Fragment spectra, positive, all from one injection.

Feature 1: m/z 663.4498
439.2022 13 C26H32O4P+
495.2644 100 C30H40O4P+ loss of C12H24
551.3266 73 C34H48O4P+ loss of C8H16
607.3890 19 C38H56O4P+ loss of C4H8
Tentatively Tris(2,4-di-tert-butylphenyl)phosphate, CC(C)(C)c1ccc(OP(=O)(Oc2ccc(C(C)(C)C)cc2C(C)(C)C)Oc2ccc(C(C)(C)C)cc2C(C)(C)C)c(C(C)(C)C)c1 (C42H63O4P, [M+H]+). Likely class: Organic phosphoric acids and derivatives. Elutes at 89.3 min.
Structure candidates for C42H63O4P [M+H]+, most likely first: Tris(2,4-di-tert-butylphenyl)phosphate, CC(C)(C)c1ccc(OP(=O)(Oc2ccc(C(C)(C)C)cc2C(C)(C)C)Oc2ccc(C(C)(C)C)cc2C(C)(C)C)c(C(C)(C)C)c1 (54%); tris(3,5-ditert-butylphenyl) phosphate, CC(C)(C)c1cc(OP(=O)(Oc2cc(C(C)(C)C)cc(C(C)(C)C)c2)Oc2cc(C(C)(C)C)cc(C(C)(C)C)c2)cc(C(C)(C)C)c1 (4%); none of these (42%)

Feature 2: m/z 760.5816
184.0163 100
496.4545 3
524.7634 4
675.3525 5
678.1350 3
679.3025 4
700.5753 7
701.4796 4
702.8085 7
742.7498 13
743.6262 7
Ion formula probably C42H83NO8P+. A better scan would help confirm this. Elutes at 89.4 min.

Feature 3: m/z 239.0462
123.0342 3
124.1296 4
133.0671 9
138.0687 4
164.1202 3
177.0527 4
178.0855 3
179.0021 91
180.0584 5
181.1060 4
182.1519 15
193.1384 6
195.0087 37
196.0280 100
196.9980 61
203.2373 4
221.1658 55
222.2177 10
Reads as inorganic or metal-containing ion. A better scan would help confirm this. Elutes at 89.4 min.

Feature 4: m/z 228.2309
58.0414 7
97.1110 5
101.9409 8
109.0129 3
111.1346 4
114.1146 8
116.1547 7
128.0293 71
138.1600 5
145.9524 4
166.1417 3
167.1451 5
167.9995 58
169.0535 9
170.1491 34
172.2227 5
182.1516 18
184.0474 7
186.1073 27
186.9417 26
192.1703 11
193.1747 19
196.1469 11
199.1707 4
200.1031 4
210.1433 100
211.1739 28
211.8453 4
Ion formula probably C14H30NO+. Much of the strong signal is not assigned to this ion. Elutes at 89.4 min.

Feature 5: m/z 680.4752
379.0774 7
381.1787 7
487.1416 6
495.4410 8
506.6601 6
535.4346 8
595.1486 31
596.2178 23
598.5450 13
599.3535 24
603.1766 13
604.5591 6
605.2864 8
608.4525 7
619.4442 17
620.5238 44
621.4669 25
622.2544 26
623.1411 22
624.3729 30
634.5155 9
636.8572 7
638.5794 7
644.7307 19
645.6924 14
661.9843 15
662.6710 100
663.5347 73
Ion formula probably C42H67NO4P+. Another ion of the same compound would help confirm this. Much of the strong signal is not assigned to this ion. Elutes at 89.5 min.

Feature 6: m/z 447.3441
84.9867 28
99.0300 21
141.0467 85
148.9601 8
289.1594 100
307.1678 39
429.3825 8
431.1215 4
Ion formula probably C28H47O4+. A better scan would help confirm this. Much of the strong signal is not assigned to this ion. Elutes at 89.6 min.

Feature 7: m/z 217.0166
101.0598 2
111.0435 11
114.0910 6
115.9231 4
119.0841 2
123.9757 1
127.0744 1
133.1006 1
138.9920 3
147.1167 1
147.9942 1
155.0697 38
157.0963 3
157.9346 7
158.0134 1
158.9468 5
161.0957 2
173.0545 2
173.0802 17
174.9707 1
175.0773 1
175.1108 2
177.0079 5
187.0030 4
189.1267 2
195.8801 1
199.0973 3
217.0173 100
Not annotated. Elutes at 89.6 min.

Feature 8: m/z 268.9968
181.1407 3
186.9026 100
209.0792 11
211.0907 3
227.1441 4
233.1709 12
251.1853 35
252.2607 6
Reads as salt cluster ion (C6H9O6Na4+). A better scan would help confirm this. Elutes at 89.7 min.

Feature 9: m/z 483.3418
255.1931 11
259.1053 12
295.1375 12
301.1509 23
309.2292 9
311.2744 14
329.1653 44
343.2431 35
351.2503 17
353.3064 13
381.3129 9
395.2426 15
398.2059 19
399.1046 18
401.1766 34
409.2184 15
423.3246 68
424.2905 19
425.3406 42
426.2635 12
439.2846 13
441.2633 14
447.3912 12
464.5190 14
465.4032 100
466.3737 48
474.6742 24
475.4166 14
Ion formula probably C29H48NaO4+. Another ion of the same compound would help confirm this. Elutes at 89.9 min.

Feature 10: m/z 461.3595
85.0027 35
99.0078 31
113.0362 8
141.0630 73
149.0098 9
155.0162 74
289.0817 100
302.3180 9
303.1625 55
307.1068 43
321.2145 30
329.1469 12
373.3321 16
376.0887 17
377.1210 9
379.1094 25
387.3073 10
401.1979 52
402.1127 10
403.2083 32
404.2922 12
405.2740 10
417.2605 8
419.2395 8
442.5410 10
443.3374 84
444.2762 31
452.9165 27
Ion formula probably C29H49O4+. A better scan would help confirm this. Much of the strong signal is not assigned to this ion. Elutes at 90.0 min.

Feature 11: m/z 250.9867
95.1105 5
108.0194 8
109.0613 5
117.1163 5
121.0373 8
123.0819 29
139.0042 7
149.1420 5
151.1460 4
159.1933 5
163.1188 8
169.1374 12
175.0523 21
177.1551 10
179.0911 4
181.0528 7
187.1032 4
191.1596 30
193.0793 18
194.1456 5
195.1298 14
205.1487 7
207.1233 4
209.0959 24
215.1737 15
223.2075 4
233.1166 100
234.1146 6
Reads as inorganic or metal-containing ion. A better scan would help confirm this. Elutes at 90.1 min.

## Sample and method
Organism or sample type: Homo sapiens
Acquired on: LTQ Orbitrap Velos
This injection: material: Calu-3 2B4 cells; treatment: mock infection; method: lipidomics, positive mode; time: 18 hours
Study: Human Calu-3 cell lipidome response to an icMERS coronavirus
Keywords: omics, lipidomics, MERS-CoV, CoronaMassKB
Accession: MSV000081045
